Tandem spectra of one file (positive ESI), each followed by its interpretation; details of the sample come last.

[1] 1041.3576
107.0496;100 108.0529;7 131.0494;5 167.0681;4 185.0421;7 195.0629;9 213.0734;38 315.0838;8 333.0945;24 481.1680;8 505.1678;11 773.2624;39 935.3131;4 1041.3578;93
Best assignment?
Ion formula probably C49H62NaO23+. Likely class: Organooxygen compounds. (p = 0.59). CE 27.5.
Assigned peaks: 1041.3578 C49H62NaO23+ precursor | 505.1678 C32H25O6+ | 333.0945 C15H18NaO7+ | 213.0734 C8H14NaO5+ | 195.0629 C8H12NaO4+ | 185.0421 C6H10NaO5+ | 131.0494 C9H7O+ | 107.0496 C7H7O+

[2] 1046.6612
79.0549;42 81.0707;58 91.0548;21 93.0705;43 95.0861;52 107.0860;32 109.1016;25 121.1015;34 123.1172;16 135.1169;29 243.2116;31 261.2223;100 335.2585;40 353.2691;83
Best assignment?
Low-mass fragments fit 135.1169 C10H15+, 123.1172 C9H15+, 121.1015 C9H13+, 109.1016 C8H13+, 107.0860 C8H11+, 95.0861 C7H11+, 93.0705 C7H9+, 91.0548 C7H7+, 81.0707 C6H9+, 79.0549 C6H7+. CE 27.5.

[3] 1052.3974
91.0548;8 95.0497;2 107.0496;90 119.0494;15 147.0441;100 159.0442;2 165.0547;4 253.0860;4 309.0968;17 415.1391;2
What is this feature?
[M+NH4]+ of C49H62O24; a weak lead is CC(C)CC(CC(=O)OCc1ccc(OC2OC(CO)C(O)C(O)C2O)cc1)(OC1OC(CO)C(O)C(O)C1OC(=O)C=Cc1ccc(O)cc1)C(=O)OCc1ccc(OC2OC(CO)C(O)C(O)C2O)cc1 or something close to it. Likely class: Organooxygen compounds. (p = 0.52). CE 27.5.
Assigned peaks: 147.0441 C9H7O2+ | 119.0494 C8H7O+ | 107.0496 C7H7O+ | 91.0548 C7H7+
Structure candidates for C49H62O24 [M+NH4]+, most likely first: CC(C)CC(CC(=O)OCc1ccc(OC2OC(CO)C(O)C(O)C2O)cc1)(OC1OC(CO)C(O)C(O)C1OC(=O)C=Cc1ccc(O)cc1)C(=O)OCc1ccc(OC2OC(CO)C(O)C(O)C2O)cc1: 0.42 | not listed: 0.58

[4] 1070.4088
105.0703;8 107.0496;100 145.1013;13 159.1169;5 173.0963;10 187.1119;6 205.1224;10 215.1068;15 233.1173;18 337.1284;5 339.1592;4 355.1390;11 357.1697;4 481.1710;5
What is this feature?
Low-mass fragments fit 159.1169 C12H15+, 145.1013 C11H13+, 107.0496 C7H7O+, 105.0703 C8H9+. CE 27.5.

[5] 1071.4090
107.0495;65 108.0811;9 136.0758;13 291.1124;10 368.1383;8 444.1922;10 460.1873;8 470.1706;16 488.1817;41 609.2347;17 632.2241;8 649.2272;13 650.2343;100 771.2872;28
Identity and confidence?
Low-mass fragments fit 136.0758 C8H10NO+, 108.0811 C7H10N+, 107.0495 C7H7O+. CE 27.5.

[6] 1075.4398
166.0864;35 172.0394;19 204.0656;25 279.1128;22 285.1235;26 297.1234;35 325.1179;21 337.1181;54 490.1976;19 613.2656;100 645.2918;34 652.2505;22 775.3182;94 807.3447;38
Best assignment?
Unassigned. CE 27.5.

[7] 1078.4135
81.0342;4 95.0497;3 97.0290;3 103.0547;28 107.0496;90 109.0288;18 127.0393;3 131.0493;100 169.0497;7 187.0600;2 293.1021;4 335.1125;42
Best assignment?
[M+NH4]+ of C51H64O24; a weak lead is Gymnoside IX, CC(=O)OCC1OC(OC(CC(=O)OCc2ccc(OC3OC(CO)C(O)C(O)C3O)cc2)(CC(C)C)C(=O)OCc2ccc(OC3OC(CO)C(O)C(O)C3O)cc2)C(O)C(O)C1OC(=O)C=Cc1ccccc1 or something close to it. Likely class: Organooxygen compounds. (p = 0.51). CE 27.5.
Assigned peaks: 169.0497 C8H9O4+ | 131.0493 C9H7O+ | 109.0288 C6H5O2+ | 107.0496 C7H7O+ | 103.0547 C8H7+ | 81.0342 C5H5O+
Structure candidates for C51H64O24 [M+NH4]+, most likely first: Gymnoside VII, CC(=O)OCC1OC(OC(CC(=O)OCc2ccc(OC3OC(CO)C(O)C(O)C3O)cc2)(CC(C)C)C(=O)OCc2ccc(OC3OC(CO)C(O)C(O)C3O)cc2)C(O)C(OC(=O)C=Cc2ccccc2)C1O: 0.30 | Gymnoside IX, CC(=O)OCC1OC(OC(CC(=O)OCc2ccc(OC3OC(CO)C(O)C(O)C3O)cc2)(CC(C)C)C(=O)OCc2ccc(OC3OC(CO)C(O)C(O)C3O)cc2)C(O)C(O)C1OC(=O)C=Cc1ccccc1: 0.29 | CCC(C)C(CC(=O)OCc1ccc(OC2OC(CO)C(O)C(O)C2O)cc1)(OC1OC(COC(C)=O)C(OC(=O)C=Cc2ccccc2)C(O)C1O)C(=O)OCc1ccc(OC2OC(CO)C(O)C(O)C2O)cc1: 0.06 | CCC(C)C(CC(=O)OCc1ccc(OC2OC(CO)C(O)C(O)C2O)cc1)(OC1OC(COC(C)=O)C(O)C(OC(=O)C=Cc2ccccc2)C1O)C(=O)OCc1ccc(OC2OC(CO)C(O)C(O)C2O)cc1: 0.04 | not listed: 0.31

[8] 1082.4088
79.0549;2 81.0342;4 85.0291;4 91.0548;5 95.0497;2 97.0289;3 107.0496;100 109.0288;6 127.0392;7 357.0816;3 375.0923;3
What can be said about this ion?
Low-mass fragments fit 127.0392 C6H7O3+, 109.0288 C6H5O2+, 107.0496 C7H7O+, 91.0548 C7H7+. CE 27.5.

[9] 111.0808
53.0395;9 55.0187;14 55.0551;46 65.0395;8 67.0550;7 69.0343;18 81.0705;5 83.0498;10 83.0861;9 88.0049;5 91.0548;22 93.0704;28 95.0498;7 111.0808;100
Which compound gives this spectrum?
Likely formula C7H10O ([M+H]+, ion C7H11O+). (p = 0.84). CE 27.5.
Assigned peaks: 111.0808 C7H11O+ precursor | 95.0498 C6H7O+ | 93.0704 C7H9+ | 83.0861 C6H11+ | 83.0498 C5H7O+ | 81.0705 C6H9+ | 69.0343 C4H5O+ | 67.0550 C5H7+ | 65.0395 C5H5+ | 55.0551 C4H7+ | 55.0187 C3H3O+ | 53.0395 C4H5+

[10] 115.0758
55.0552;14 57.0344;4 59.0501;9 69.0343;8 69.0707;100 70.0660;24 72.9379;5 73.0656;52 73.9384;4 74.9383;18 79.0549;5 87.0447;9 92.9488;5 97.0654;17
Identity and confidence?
Neutral losses: H2O to 97.0654, C2H2O to 73.0656, CH2O2 to 69.0707, C2H4O2 to 55.0552. Low-mass fragments fit 97.0654 C6H9O+, 87.0447 C4H7O2+. CE 27.5.

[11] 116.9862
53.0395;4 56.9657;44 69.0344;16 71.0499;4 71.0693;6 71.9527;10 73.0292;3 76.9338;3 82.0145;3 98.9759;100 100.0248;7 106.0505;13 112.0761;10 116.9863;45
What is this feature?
Likely calcium adduct ion: CaC2H5O3+. (p = 0.66). CE 27.5.

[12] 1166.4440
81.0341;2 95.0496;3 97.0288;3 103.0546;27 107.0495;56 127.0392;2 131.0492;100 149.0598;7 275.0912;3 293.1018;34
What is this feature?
Low-mass fragments fit 131.0492 C9H7O+, 107.0495 C7H7O+, 103.0546 C8H7+. CE 27.5.

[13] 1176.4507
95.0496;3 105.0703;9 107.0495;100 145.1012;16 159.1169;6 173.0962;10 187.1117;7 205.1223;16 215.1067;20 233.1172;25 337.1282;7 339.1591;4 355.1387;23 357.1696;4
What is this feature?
Low-mass fragments fit 159.1169 C12H15+, 145.1012 C11H13+, 107.0495 C7H7O+, 105.0703 C8H9+. CE 27.5.

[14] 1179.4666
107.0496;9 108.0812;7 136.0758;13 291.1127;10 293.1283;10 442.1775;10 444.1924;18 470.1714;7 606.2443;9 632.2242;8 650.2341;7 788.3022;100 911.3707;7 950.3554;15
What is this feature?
Low-mass fragments fit 136.0758 C8H10NO+, 108.0812 C7H10N+, 107.0496 C7H7O+. CE 27.5.

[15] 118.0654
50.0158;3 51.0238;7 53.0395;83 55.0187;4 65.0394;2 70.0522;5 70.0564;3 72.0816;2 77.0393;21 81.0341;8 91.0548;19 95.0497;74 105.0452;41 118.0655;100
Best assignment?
Ion formula probably C8H8N+. (p = 0.64). CE 27.5.
Assigned peaks: 118.0655 C8H8N+ precursor | 91.0548 C7H7+ | 77.0393 C6H5+ | 53.0395 C4H5+ | 51.0238 C4H3+

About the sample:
Organism listed for the study: Bletilla striata
Acquired on: Q Exactive
Title: Reference metabolome of Bletilla striata, several tissues, redundant spectra removed
